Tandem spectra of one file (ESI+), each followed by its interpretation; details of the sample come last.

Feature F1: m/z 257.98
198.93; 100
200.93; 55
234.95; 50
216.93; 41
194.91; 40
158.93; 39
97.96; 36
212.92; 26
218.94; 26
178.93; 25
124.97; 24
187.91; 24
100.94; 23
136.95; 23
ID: Reads as inorganic or metal-containing ion. Confidence 0.65. Retention 3.3 min.

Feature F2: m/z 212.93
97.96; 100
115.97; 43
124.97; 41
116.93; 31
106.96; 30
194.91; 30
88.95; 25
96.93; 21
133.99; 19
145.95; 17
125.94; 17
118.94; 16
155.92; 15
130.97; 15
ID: Reads as inorganic or metal-containing ion. Confidence 0.65. Retention 3.4 min.

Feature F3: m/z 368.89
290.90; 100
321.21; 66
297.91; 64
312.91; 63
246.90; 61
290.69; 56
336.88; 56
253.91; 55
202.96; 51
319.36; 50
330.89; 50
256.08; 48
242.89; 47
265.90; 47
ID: Reads as inorganic or metal-containing ion. Confidence 0.65. Retention 3.5 min.

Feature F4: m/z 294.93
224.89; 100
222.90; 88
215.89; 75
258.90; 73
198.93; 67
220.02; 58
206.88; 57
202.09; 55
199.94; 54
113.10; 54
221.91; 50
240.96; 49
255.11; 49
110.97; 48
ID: Reads as inorganic or metal-containing ion. Confidence 0.65. Retention 3.5 min.

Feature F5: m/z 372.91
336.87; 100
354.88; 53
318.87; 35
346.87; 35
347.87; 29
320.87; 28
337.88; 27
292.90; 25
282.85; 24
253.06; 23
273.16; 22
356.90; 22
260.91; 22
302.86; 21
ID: Reads as inorganic or metal-containing ion. Confidence 0.65. Retention 3.5 min.

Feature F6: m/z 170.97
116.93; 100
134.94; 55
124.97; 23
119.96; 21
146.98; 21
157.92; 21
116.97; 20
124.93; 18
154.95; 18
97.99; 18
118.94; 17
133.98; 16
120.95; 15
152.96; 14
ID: Reads as inorganic or metal-containing ion. Confidence 0.65. Retention 3.6 min.

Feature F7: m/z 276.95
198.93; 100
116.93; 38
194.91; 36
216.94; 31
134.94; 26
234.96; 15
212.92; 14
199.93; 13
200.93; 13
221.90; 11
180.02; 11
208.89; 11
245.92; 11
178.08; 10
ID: Reads as inorganic or metal-containing ion. Confidence 0.65. Retention 3.6 min.

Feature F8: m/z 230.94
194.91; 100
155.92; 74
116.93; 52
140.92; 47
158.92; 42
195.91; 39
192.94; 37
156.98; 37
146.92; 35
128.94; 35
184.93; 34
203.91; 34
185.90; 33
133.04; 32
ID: Reads as inorganic or metal-containing ion. Confidence 0.65. Retention 3.6 min.

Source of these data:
The study covers: Acropora yongei, Pocillopora damicornis, Bryopsis, Halimeda
Instrument: maXis
This injection: method: maXis instrument
Data set: coral-algae laboratory interaction experiments
Accession: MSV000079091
